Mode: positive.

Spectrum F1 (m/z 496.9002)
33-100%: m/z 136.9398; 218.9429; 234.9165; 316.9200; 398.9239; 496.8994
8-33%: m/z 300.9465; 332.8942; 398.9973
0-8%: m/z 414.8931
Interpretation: Likely inorganic or metal-containing ion. RT = 26 s

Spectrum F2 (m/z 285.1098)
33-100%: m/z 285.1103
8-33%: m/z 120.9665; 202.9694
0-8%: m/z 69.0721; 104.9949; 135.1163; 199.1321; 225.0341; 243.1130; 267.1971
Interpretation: The ion is C12H22KO5+. Another ion of the same compound would help confirm this. RT = 24 s

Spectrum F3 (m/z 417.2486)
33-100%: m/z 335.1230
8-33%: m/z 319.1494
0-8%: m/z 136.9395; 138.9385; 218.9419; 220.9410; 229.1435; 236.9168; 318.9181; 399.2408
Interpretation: The ion is C21H37O8+. Another ion of the same compound would help confirm this. Some main peaks are unassigned, so the spectrum may be mixed. RT = 23 s

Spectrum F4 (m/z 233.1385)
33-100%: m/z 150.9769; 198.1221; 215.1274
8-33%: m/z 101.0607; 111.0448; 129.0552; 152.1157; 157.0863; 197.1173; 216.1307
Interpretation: Ion formula probably C11H21O5+. The call may need more than this one scan. RT = 22 s

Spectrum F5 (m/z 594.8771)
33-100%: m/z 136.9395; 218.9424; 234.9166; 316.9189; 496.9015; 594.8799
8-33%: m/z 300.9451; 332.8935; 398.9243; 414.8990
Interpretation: Likely inorganic or metal-containing ion. RT = 26 s

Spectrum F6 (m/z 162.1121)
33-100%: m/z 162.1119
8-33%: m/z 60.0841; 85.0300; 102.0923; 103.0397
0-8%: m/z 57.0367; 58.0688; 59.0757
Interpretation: The ion is C7H16NO3+. A better scan would help confirm this. RT = 22 s

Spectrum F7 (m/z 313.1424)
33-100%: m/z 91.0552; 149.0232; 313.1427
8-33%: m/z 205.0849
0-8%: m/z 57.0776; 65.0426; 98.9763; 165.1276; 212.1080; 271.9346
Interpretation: [M+H]+ of C19H20O4; probably Benzyl butyl phthalate, CCCCOC(=O)c1ccccc1C(=O)OCc1ccccc1 or a near isomer. Likely class: Benzene and substituted derivatives. RT = 11 s.
Peak assignments: 91.0552: C7H7+; 149.0232: C8H5O3+; 205.0849: C12H13O3+; 313.1427: C19H21O4+ (precursor)
Possible structures for C19H20O4 [M+H]+ (probability): Benzyl butyl phthalate, CCCCOC(=O)c1ccccc1C(=O)OCc1ccccc1 0.45; something else 0.55

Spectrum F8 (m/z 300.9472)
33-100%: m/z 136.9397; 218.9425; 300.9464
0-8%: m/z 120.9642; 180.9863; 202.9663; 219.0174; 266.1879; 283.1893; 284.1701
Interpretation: Likely inorganic or metal-containing ion. RT = 27 s

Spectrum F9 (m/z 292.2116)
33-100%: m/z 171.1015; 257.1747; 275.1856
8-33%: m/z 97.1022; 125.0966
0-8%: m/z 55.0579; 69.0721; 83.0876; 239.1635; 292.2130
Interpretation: Tentatively neopentyl glycol azelate, CC(C)(CO)COC(=O)CCCCCCCC(=O)O (C14H26O5, [M+NH4]+). Likely class: Hydroxy acids and derivatives. RT = 24 s.
Peak assignments: 97.1022: C7H13+; 125.0966: C8H13O+; 239.1635: C14H23O3+; 257.1747: C14H25O4+; 275.1856: C14H27O5+; 292.2130: C14H30NO5+ (precursor)
Possible structures for C14H26O5 [M+NH4]+ (probability): neopentyl glycol azelate, CC(C)(CO)COC(=O)CCCCCCCC(=O)O 0.52; 9-(5-hydroxypentoxy)-9-oxononanoic acid, O=C(O)CCCCCCCC(=O)OCCCCCO 0.04; something else 0.44

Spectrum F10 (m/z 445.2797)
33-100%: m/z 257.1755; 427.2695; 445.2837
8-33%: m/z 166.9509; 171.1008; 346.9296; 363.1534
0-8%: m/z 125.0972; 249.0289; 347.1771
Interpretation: Neutral losses: H2O to 427.2695. Ranked ion formulas (unconfirmed): C23H41O8+ 0.79; C24H37N4O4+ 0.12. If right, neutral C23H40O8, [M+H]+. Under C23H41O8+: main product ions: 427.2695 C23H39O7+, 257.1755 C14H25O4+, 171.1008 C9H15O3+. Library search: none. RT = 25 s

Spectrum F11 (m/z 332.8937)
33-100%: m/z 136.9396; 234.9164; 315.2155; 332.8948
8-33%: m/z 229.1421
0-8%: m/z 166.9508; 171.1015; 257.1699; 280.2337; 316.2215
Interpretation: Likely inorganic or metal-containing ion. RT = 28 s

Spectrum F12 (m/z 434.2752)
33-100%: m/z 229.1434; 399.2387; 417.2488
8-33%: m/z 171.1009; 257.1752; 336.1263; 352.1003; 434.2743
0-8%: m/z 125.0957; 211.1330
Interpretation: Ion C21H40NO8+, likely [M+NH4]+ of C21H36O8; structure open. Likely class: Fatty Acyls. RT = 23 s.
Peak assignments: 125.0957: C8H13O+; 171.1009: C9H15O3+; 211.1330: C12H19O3+; 229.1434: C12H21O4+; 257.1752: C14H25O4+; 399.2387: C21H35O7+; 417.2488: C21H37O8+; 434.2743: C21H40NO8+ (precursor)
Possible structures for C21H36O8 [M+NH4]+ (probability): 9-[2-(8-carboxyoctanoyloxy)propoxy]-9-oxononanoic acid, CC(COC(=O)CCCCCCCC(=O)O)OC(=O)CCCCCCCC(=O)O 0.07; CC(C)(COC(=O)CCCCCCCC(=O)O)COC(=O)CCCCCC(=O)O (in silico) 0.05; something else 0.88

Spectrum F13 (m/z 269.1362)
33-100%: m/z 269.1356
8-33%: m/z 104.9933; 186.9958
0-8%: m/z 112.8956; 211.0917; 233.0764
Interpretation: The ion is C12H22NaO5+. Another ion of the same compound would help confirm this. RT = 22 s

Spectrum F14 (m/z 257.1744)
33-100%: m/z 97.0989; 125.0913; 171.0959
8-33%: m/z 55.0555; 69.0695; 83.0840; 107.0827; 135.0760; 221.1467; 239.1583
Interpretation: By mass alone: 69.0695 C5H9+. No confident formula. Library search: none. RT = 24 s

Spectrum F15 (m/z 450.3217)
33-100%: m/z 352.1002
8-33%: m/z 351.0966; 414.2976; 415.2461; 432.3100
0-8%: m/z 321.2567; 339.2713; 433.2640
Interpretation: The ion is C26H44NO5+. A better scan would help confirm this. Some main peaks are unassigned, so the spectrum may be mixed. RT = 23 s

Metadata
Organism: Homo sapiens
Sample: material: postmortem serum; clinical group: Sudden Infant Death Syndrome; method: positive mode
Data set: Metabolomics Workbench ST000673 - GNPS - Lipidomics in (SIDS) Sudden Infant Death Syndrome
Keywords: Metabolomics Workbench, ST000673, MS analysis
